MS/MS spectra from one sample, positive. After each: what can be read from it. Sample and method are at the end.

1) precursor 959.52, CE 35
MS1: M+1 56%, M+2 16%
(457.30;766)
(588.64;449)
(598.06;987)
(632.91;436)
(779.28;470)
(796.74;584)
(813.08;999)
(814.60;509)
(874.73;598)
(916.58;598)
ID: Tentative composition C48H79O19+. The call may need more than this one scan. Eluted at 1820 s.

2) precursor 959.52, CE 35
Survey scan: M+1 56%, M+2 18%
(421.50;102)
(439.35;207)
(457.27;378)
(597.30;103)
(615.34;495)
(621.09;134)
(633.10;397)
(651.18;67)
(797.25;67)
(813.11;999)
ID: Tentative composition C48H79O19+. The call may need more than this one scan. Eluted at 1821 s.

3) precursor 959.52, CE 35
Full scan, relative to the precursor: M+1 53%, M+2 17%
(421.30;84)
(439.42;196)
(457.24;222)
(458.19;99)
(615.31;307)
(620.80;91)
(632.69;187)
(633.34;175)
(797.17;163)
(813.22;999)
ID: Tentative composition C48H79O19+. The call may need more than this one scan. Eluted at 1823 s.

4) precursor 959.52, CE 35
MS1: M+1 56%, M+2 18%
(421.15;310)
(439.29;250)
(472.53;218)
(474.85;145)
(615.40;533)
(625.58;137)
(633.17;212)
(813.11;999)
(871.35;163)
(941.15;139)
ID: Tentative composition C48H79O19+. The call may need more than this one scan. Eluted at 1828 s.

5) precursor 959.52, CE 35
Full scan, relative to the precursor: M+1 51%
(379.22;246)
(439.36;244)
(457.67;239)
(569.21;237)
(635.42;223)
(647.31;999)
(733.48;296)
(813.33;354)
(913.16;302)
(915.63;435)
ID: Tentative composition C48H79O19+. The call may need more than this one scan. Eluted at 1830 s.

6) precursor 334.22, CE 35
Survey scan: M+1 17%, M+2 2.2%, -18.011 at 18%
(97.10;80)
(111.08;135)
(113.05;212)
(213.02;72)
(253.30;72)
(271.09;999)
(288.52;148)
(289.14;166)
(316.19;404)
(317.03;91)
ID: Tentative composition C16H32NO6+. The call may need more than this one scan. Eluted at 1857 s.

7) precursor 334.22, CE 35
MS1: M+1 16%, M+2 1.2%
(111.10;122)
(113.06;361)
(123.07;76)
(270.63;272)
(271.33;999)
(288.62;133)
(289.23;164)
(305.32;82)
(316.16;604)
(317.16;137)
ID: Tentative composition C16H32NO6+. The call may need more than this one scan. Eluted at 1859 s.

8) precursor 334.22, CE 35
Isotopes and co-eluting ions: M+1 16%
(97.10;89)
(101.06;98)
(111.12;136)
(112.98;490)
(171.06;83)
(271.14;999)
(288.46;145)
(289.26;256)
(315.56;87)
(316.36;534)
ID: Tentative composition C16H32NO6+. The call may need more than this one scan. Eluted at 1861 s.

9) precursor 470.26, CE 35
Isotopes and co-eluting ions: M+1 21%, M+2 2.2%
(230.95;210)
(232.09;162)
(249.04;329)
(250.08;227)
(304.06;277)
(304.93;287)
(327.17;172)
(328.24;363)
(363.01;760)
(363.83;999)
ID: Tentative composition C20H40NO11+. The call may need more than this one scan. Eluted at 1889 s.

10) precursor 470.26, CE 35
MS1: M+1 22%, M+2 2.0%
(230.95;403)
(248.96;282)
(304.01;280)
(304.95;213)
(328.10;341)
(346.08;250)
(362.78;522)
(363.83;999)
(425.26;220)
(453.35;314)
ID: Tentative composition C20H40NO11+. The call may need more than this one scan. Eluted at 1892 s.

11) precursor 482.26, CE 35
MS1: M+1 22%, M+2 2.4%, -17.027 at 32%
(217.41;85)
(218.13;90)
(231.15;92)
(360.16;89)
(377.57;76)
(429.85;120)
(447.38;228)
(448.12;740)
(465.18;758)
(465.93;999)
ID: Tentative composition C21H40NO11+. The call may need more than this one scan. Eluted at 1921 s.

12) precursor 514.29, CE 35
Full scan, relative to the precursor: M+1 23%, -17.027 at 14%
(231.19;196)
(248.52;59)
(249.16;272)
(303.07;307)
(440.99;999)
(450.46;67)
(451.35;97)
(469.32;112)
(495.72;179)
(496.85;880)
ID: Tentative composition C23H40N5O8+. The call may need more than this one scan. Eluted at 1922 s.

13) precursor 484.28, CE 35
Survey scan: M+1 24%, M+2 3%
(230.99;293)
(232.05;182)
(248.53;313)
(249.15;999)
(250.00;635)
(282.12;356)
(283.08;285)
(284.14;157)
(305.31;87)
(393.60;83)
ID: Tentative composition C22H38N5O7+. The call may need more than this one scan. Estimated probability 0.67. Eluted at 1948 s.

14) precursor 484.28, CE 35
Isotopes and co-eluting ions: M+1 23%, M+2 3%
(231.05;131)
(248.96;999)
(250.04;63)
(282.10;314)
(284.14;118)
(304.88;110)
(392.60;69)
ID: Tentative composition C22H38N5O7+. The call may need more than this one scan. Eluted at 1960 s.

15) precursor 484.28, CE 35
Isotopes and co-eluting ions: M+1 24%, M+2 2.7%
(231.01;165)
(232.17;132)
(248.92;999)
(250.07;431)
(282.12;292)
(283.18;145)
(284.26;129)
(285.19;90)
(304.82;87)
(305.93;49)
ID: Tentative composition C22H38N5O7+. The call may need more than this one scan. Estimated probability 0.58. Eluted at 1962 s.

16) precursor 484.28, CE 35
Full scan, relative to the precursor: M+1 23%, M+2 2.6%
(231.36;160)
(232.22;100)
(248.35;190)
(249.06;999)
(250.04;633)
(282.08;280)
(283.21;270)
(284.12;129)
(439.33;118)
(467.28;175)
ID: Tentative composition C22H38N5O7+. The call may need more than this one scan. Estimated probability 0.74. Eluted at 1965 s.

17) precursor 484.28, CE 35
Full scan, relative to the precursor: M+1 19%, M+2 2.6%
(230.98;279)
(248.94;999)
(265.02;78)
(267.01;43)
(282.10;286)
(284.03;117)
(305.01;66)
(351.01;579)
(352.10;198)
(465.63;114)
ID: Tentative composition C22H38N5O7+. The call may need more than this one scan. Eluted at 1969 s.

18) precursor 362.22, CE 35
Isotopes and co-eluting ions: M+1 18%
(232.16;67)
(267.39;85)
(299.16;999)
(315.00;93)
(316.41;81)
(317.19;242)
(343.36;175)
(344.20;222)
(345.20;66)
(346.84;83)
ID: Tentative composition C17H32NO7+. The call may need more than this one scan. Eluted at 1973 s.

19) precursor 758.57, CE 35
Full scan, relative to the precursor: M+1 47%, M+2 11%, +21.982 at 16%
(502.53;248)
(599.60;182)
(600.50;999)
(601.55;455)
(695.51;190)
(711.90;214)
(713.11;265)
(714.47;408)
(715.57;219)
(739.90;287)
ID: Tentative composition C42H81NO8P+. The call may need more than this one scan. Eluted at 1978 s.

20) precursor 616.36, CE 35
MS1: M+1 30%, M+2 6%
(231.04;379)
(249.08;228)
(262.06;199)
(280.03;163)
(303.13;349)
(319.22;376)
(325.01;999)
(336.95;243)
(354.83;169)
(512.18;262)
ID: Tentative composition C28H50N5O10+. The call may need more than this one scan. Eluted at 1986 s.

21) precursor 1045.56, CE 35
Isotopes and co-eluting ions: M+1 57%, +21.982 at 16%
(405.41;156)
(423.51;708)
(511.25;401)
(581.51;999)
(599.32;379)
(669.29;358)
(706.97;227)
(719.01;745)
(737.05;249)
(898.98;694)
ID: Tentative composition C52H85O21+. The call may need more than this one scan. Eluted at 2000 s.

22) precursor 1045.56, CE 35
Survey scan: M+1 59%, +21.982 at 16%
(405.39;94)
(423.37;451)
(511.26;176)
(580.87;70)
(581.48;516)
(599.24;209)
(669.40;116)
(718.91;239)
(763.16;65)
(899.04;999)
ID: Tentative composition C52H85O21+. The call may need more than this one scan. Eluted at 2010 s.

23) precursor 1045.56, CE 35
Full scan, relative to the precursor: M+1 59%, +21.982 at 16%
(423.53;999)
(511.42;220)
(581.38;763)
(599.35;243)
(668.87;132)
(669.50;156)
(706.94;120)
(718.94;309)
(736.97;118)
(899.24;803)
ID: Tentative composition C52H85O21+. The call may need more than this one scan. Eluted at 2011 s.

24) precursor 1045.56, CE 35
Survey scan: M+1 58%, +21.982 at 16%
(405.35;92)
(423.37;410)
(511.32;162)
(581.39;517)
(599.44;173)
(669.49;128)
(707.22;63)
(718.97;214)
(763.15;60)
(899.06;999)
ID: Tentative composition C52H85O21+. The call may need more than this one scan. Eluted at 2012 s.

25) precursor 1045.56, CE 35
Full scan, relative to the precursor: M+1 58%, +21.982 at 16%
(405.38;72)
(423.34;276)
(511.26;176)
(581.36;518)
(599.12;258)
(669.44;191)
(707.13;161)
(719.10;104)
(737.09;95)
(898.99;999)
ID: Tentative composition C52H85O21+. The call may need more than this one scan. Eluted at 2013 s.

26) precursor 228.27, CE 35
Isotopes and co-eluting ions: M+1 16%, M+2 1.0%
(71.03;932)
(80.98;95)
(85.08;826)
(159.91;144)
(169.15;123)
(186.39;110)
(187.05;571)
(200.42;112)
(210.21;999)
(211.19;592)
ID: Tentative composition C15H34N+. The call may need more than this one scan. Eluted at 2046 s.

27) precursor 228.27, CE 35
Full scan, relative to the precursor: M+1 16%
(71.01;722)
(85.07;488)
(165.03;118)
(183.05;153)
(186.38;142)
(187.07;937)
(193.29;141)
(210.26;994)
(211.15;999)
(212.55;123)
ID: Tentative composition C15H34N+. The call may need more than this one scan. Eluted at 2051 s.

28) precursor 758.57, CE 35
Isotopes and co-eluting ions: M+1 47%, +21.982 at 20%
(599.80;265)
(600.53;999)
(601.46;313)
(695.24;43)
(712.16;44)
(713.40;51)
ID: Tentative composition C42H81NO8P+. The call may need more than this one scan. Estimated probability 0.74. Eluted at 2056 s.

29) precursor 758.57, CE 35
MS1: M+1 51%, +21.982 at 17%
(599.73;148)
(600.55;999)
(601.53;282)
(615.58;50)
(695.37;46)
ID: Tentative composition C42H81NO8P+. The call may need more than this one scan. Estimated probability 0.56. Eluted at 2059 s.

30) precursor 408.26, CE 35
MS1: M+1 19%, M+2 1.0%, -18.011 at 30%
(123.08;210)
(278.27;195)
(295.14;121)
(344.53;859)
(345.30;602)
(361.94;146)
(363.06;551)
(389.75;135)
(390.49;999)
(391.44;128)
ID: Tentative composition C19H38NO8+. The call may need more than this one scan. Eluted at 2071 s.

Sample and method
Listed for the study as a whole: Medicago truncatula, blank sample
Instrument: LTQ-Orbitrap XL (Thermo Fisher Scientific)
This injection: cultivar: Jemalong A17; organism: Medicago truncatula; treatment: Unlabeled
Study: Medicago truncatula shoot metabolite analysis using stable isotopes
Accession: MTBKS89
